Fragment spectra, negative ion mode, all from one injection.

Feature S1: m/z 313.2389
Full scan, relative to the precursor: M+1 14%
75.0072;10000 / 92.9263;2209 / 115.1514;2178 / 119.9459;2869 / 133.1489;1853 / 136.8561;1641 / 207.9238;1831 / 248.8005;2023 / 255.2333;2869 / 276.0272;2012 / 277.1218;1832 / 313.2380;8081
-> Tentative composition C18H33O4-. This scan alone may not settle the call. Some main peaks are unassigned, so the spectrum may be mixed. Observed at 1043 s. Collision energy 25.

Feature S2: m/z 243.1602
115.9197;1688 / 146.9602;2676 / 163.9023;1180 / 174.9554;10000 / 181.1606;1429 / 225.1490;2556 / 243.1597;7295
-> Tentative composition C13H23O4-. The spectrum may be mixed. Observed at 1044 s. Collision energy 25.

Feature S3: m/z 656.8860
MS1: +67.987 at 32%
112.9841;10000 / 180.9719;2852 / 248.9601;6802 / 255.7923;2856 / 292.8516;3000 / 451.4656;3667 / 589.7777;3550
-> Reads as inorganic or metal-containing ion. Observed at 1045 s. Collision energy 25.

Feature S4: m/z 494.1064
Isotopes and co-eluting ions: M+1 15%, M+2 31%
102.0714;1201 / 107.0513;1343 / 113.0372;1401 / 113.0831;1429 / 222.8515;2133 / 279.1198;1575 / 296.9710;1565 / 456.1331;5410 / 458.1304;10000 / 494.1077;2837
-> Neutral losses: HCl to 458.1304. Observed at 1058 s. Collision energy 25.

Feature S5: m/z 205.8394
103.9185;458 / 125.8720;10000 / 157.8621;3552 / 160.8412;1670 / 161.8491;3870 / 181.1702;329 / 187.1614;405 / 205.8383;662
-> Reads as inorganic or metal-containing ion. Observed at 1060 s. Collision energy 25.

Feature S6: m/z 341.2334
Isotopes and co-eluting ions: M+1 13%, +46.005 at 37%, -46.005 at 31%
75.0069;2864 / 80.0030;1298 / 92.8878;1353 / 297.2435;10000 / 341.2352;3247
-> Neutral losses: CO2 to 297.2435. Tentative composition C19H33O5-. Observed at 1076 s. Collision energy 25.

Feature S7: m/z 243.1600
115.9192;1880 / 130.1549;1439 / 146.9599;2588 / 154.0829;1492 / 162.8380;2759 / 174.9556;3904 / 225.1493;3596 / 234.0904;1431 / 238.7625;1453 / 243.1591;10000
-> Neutral losses: H2O to 225.1493. Tentative composition C13H23O4-. This scan alone may not settle the call. The spectrum may be mixed. Observed at 1096 s. Collision energy 25.

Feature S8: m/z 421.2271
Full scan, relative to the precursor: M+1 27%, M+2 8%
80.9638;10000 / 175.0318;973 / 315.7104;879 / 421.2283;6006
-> Tentative composition C20H37O7S-. Observed at 1097 s. Collision energy 25.

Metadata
MS platform: Thermo Q Exactive Orbitrap
Preparation in this study: Cell pellets extracted with methanol-chloroform, organic phase dried and reconstituted in 50% isopropanol/acetonitrile; reversed-phase C18 UPLC (CSH), Q Exactive Orbitrap, DDA, positive and negative modes.
Method: negative ion mode
Run type: pooled QC
This injection: chromatography: Reversed phase; ACQUITY UPLC CSH C18 (150 x 2.1mm,1.7um); material: Renal cancer cells (RCC4)
Title: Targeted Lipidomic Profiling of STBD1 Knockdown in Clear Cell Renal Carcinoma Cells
